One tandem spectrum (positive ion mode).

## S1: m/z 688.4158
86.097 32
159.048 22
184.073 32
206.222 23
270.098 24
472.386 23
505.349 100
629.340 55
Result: Probably PC 25:1;O2, C33H64NO10P, as [M+Na]+. Estimated probability 0.76. Retention 79 s. Energy setting: 30.
Peaks:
- 86.097: C5H12N+
- 270.098: C12H16NO6+
- 505.349: C30H50O4P+

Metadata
Sample origin: Homo sapiens
MS platform: Thermo Q Exactive Orbitrap
Study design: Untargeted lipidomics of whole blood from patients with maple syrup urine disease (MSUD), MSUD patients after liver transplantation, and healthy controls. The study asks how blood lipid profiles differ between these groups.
This injection: method: reversed-phase C18, positive mode; clinical group: healthy control; material: whole blood; extract: methanol; disease state: Healthy control
Title: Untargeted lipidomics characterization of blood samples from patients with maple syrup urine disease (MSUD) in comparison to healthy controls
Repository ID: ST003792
